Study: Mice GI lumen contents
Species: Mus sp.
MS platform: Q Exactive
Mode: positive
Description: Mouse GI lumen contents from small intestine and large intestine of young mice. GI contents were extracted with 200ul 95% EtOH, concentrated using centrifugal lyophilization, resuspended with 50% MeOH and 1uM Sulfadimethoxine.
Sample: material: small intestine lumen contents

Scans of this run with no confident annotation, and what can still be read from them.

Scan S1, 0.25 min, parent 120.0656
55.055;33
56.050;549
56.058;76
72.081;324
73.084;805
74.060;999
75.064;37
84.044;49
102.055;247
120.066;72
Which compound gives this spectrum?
[M+H]+ of C4H9NO3; best candidate, uncertain: threonine, CC(O)C(N)C(=O)O. Likely class: Carboxylic acids and derivatives.
Fragment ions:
- 56.050 C3H6N+
- 74.060 C3H8NO+
- 84.044 C4H6NO+
- 102.055 C4H8NO2+
- 120.066 C4H10NO3+ precursor
Ranked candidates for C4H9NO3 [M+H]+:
- threonine, CC(O)C(N)C(=O)O 0.65
- other 0.35

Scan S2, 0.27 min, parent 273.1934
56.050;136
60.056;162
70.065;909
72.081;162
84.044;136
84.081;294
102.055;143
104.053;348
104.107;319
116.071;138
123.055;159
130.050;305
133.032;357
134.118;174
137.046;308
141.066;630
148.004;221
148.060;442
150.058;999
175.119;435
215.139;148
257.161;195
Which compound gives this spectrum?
Small ions: 141.066 C6H9N2O2+, 134.118 C6H16NO2+, 130.050 C5H8NO3+, 123.055 C6H7N2O+, 116.071 C5H10NO2+, 104.107 C5H14NO+, 102.055 C4H8NO2+, 84.081 C5H10N+, 84.044 C4H6NO+, 72.081 C4H10N+, 70.065 C4H8N+, 56.050 C3H6N+. Commonly read as 104.107 (choline), 84.081 (lysine or pipecolate immonium), 70.065 (proline immonium), though other structures fit.

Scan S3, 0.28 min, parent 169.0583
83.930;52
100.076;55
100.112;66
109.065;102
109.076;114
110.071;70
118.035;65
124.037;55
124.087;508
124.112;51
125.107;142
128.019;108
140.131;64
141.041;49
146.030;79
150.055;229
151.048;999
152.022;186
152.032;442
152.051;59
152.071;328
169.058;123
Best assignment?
[M+Na]+ of C5H10N2O3; best candidate, uncertain: Glutamine, NC(=O)CCC(N)C(=O)O.

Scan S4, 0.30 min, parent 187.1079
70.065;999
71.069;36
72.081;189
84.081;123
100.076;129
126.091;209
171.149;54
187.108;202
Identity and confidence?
[M+H]+ of C8H14N2O3; a weak lead is Alanyl-proline, CC(N)C(=O)N1CCCC1C(=O)O or something close to it. Likely class: Carboxylic acids and derivatives.
Fragment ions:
- 70.065 C4H8N+
- 72.081 C4H10N+
- 84.081 C5H10N+
- 100.076 C5H10NO+
- 126.091 C7H12NO+
- 187.108 C8H15N2O3+ precursor
Ranked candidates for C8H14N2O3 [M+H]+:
- Alanyl-proline, CC(N)C(=O)N1CCCC1C(=O)O 0.57
- other 0.43

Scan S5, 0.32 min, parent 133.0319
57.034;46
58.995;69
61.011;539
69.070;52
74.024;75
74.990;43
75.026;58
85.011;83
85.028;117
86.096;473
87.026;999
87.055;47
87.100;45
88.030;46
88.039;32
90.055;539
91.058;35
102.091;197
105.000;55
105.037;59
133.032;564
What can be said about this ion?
Precursor loses CH2O2 to 87.026, CH4S to 85.028. Small ions: 85.028 C4H5O2+, 69.070 C5H9+.

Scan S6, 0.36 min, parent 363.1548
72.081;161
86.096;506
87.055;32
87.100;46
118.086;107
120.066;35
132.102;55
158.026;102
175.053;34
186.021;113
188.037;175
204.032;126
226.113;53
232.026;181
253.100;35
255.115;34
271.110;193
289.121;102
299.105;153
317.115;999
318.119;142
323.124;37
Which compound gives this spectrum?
Ion formula probably C18H23N2O6+. Another ion of the same compound would help confirm this.

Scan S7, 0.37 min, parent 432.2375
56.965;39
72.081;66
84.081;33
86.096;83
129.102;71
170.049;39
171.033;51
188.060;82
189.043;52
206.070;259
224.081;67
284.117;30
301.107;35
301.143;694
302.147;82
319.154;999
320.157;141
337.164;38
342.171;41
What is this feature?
Ion formula probably C24H34NO6+. The call may need more than this one scan.
Fragment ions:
- 72.081 C4H10N+
- 86.096 C5H12N+
- 301.143 C18H21O4+
- 319.154 C18H23O5+
- 342.171 C20H24NO4+

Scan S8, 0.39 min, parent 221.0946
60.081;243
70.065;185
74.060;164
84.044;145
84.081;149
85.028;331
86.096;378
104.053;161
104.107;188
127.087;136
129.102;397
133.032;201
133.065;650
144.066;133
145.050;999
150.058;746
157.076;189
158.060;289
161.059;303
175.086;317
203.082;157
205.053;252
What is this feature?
Small ions: 144.066 C6H10NO3+, 129.102 C6H13N2O+, 127.087 C6H11N2O+, 104.107 C5H14NO+, 86.096 C5H12N+, 85.028 C4H5O2+, 84.081 C5H10N+, 84.044 C4H6NO+, 74.060 C3H8NO+, 70.065 C4H8N+, 60.081 C3H10N+. Commonly read as 104.107 (choline), 86.096 (leucine or isoleucine immonium), 85.028 (the acylcarnitine marker), though other structures fit.

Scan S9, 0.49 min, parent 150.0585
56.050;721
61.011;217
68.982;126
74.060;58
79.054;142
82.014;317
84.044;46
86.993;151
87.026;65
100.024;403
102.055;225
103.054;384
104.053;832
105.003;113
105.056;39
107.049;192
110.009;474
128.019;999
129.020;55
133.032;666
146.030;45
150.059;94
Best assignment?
Methionine, CSCCC(N)C(=O)O; C5H11NO2S, [M+H]+. No standard was run. Some main peaks are unassigned, so the spectrum may be mixed.

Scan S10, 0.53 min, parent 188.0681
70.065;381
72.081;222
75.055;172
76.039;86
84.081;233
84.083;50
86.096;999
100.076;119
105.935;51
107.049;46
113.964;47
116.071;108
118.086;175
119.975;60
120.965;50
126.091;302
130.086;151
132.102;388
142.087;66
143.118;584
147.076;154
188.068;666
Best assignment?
Ion formula probably C9H11NNaO2+. May be an in-source fragment. Some main peaks are unassigned, so the spectrum may be mixed.

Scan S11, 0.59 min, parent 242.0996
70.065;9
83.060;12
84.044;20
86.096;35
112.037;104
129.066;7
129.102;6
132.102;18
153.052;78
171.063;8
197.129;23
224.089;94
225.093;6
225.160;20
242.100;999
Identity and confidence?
Likely pantothenic acid, CC(C)(CO)C(O)C(=O)NCCC(=O)O (C9H17NO5, [M+Na]+).
Fragment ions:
- 70.065 C4H8N+
- 84.044 C4H6NO+
- 86.096 C5H12N+
- 112.037 C3H7NNaO2+
- 132.102 C6H14NO2+
- 153.052 C6H10NaO3+
- 171.063 C6H12NaO4+
- 224.089 C9H15NNaO4+
- 242.100 C9H17NNaO5+ precursor
Ranked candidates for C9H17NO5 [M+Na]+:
- pantothenic acid, CC(C)(CO)C(O)C(=O)NCCC(=O)O 0.81
- other 0.19

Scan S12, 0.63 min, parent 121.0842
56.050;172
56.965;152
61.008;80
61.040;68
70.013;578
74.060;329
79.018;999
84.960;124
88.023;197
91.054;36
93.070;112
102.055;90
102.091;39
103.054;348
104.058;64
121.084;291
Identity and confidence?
Ion formula probably C8H10N+. What was isolated is the M+1 isotope of that ion.

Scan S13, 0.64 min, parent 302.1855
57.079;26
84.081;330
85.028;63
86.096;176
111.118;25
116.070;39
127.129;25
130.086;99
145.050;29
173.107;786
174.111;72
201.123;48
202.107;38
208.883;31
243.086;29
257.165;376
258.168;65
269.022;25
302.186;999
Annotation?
Formula candidates: C17H24N3O2+, score 0.09. Precursor loses CH3NO to 257.165. Small ions: 173.107 C11H13N2+, 130.086 C6H12NO2+, 86.096 C5H12N+, 85.028 C4H5O2+, 84.081 C5H10N+. Commonly read as 86.096 (leucine or isoleucine immonium), 84.081 (lysine or pipecolate immonium), though other structures fit.

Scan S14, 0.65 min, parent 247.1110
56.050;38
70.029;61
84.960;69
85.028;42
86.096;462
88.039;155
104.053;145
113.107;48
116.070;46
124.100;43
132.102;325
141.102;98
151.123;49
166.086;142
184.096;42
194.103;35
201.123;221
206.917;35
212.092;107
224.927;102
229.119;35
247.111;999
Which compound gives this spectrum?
Ion formula probably C10H19N2O3S+. Likely class: Carboxylic acids and derivatives. This scan alone may not settle the call.
Fragment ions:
- 56.050 C3H6N+
- 70.029 C3H4NO+
- 85.028 C4H5O2+
- 86.096 C5H12N+
- 88.039 C3H6NO2+
- 104.053 C4H10NS+
- 113.107 C6H13N2+
- 116.070 C5H10NO2+
- 132.102 C6H14NO2+
- 141.102 C7H13N2O+
- 151.123 C9H15N2+
- 166.086 C9H12NO2+
- 184.096 C9H14NO3+
- 201.123 C9H17N2O3+
- 247.111 C10H19N2O3S+ precursor
Ranked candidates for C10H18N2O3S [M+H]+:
- Prolyl-Methionine, CSCCC(NC(=O)C1CCCN1)C(=O)O 0.31
- other 0.69

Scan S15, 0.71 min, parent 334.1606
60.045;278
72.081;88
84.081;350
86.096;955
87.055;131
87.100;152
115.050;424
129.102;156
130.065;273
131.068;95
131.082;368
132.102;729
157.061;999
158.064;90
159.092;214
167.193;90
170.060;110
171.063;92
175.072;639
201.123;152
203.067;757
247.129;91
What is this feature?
Likely formula C13H23N3O7 ([M+H]+, ion C13H24N3O7+).
Fragment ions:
- 60.045 C2H6NO+
- 72.081 C4H10N+
- 84.081 C5H10N+
- 86.096 C5H12N+
- 87.055 C3H7N2O+
- 115.050 C4H7N2O2+
- 129.102 C6H13N2O+
- 130.065 C9H8N+
- 131.082 C5H11N2O2+
- 132.102 C6H14NO2+
- 157.061 C6H9N2O3+
- 159.092 C10H11N2+
- 170.060 C11H8NO+
- 175.072 C6H11N2O4+
- 201.123 C9H17N2O3+
- 203.067 C7H11N2O5+
- 247.129 C10H19N2O5+
Ranked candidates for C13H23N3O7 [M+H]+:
- Ser-Asp-Leu, CC(C)CC(NC(=O)C(CC(=O)O)NC(=O)C(N)CO)C(=O)O 0.06
- Ser-Asp-Ile, CCC(C)C(NC(=O)C(CC(=O)O)NC(=O)C(N)CO)C(=O)O 0.05
- other 0.89
